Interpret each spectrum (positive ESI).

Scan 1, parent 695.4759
strong (>30%): 219.174 [C15H23O+] 580.537 678.447 [C40H60N3O6+ loss of NH3] 695.474 [C40H63N4O6+ precursor]
medium (5-30%): 242.116 460.283 622.392
weak (<5%): 303.145 305.171 [C13H25N2O6+] 413.276 566.336 579.537 635.376 678.532
Result: Ion formula probably C40H63N4O6+. Confidence 0.67. It comes off at 4.1 min.

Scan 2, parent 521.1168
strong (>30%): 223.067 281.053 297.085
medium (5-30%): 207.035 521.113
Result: Likely siloxane background ion. This scan alone may not settle the call. Confidence 0.92. It comes off at 4.5 min.

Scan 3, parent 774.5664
strong (>30%): 756.555 [C42H79NO8P+ loss of H2O] 774.562 [C42H81NO9P+ precursor]
medium (5-30%): 184.072 [C5H15NO4P+]
Result: Tentatively the lipid PC 34:2;O (C42H80NO9P, [M+H]+). This scan alone may not settle the call. Confidence 0.70. It comes off at 4.4 min.

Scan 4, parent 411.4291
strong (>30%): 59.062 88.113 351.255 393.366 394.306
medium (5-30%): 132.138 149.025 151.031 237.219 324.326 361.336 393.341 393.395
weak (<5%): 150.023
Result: Small ions: 132.138 C7H18NO+, 88.113 C5H14N+. No confident formula. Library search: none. It comes off at 4.4 min.

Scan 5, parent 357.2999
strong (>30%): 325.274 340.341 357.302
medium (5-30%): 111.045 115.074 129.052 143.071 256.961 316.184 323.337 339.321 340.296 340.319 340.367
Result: Ion formula probably C21H41O4+. It comes off at 4.2 min.

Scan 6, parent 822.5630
strong (>30%): 804.554 [C46H79NO8P+ loss of H2O] 822.561 [C46H81NO9P+ precursor]
medium (5-30%): 184.072 [C9H12O4+•]
weak (<5%): 639.498 763.488 [C43H72O9P+ loss of C3H9N]
Result: Likely the lipid PC 38:6;O (C46H80NO9P, [M+H]+). Confidence 0.83. It comes off at 4.6 min.

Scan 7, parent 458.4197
strong (>30%): 88.112 441.324 458.420 [C27H56NO4+ precursor]
medium (5-30%): 339.318 349.311 359.293 391.359 [C26H47O2+ loss of CH9NO2] 398.299 405.366 409.320 409.351 409.369 [C26H49O3+ loss of CH7NO] 423.379 441.398
Result: Ion formula probably C27H56NO4+. Confidence 0.51. It comes off at 4.2 min.

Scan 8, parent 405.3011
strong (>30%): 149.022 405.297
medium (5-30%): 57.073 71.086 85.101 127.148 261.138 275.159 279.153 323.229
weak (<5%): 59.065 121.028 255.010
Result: Composition C25H41O4+; not identified further. This scan alone may not settle the call. It comes off at 4.4 min.

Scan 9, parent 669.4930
strong (>30%): 669.493 [C35H71N2NaO6P+ precursor]
medium (5-30%): 279.087 391.314 486.425 610.419 [C32H62NNaO6P+ loss of C3H9N]
weak (<5%): 59.060 [C2H7N2+] 341.020 391.342 413.272 609.403 610.467
Result: Ion C35H71N2NaO6P+, likely [M+Na]+ of C35H71N2O6P; structure open. Likely class: Sphingolipids. Confidence 0.79. It comes off at 4.4 min.

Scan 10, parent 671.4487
strong (>30%): 393.296 [C22H42NaO4+]
medium (5-30%): 184.074 301.140 [C16H22NaO4+] 488.435 612.441 654.282 671.453 [C38H64NaO8+ precursor]
weak (<5%): 59.060 612.467 627.213 654.335
Result: Ion formula probably C38H64NaO8+. Confidence 0.69. It comes off at 4.2 min.

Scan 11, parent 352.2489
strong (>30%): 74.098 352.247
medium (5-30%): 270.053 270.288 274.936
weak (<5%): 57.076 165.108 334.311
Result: Composition C20H34NO4+; not identified further. This scan alone may not settle the call. It comes off at 4.6 min.

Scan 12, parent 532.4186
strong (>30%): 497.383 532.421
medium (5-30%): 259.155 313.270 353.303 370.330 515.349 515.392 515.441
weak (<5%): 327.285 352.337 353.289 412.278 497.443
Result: Mass differences fit NH3 to 515.392, H2O + NH3 to 497.383. Tentative formulas, best first: C29H58NO7+ (50% of fragment height). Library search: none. It comes off at 4.2 min.

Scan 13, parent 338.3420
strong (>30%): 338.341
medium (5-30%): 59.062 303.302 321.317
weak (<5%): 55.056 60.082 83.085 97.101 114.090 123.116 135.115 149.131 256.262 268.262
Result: Composition C22H44NO+; not identified further. It comes off at 4.1 min.

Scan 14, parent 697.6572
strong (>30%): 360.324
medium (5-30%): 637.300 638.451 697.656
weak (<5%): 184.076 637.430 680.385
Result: Ion formula probably C44H86N2NaO2+. Confidence 0.89. It comes off at 4.5 min.

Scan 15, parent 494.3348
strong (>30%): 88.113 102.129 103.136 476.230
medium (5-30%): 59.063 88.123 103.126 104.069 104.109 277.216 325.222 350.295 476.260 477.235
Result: Small ions: 88.113 C5H14N+. No confident formula. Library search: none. It comes off at 4.0 min.

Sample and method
Method: positive mode QTOF lipidomics
Run type: pooled QC
Study: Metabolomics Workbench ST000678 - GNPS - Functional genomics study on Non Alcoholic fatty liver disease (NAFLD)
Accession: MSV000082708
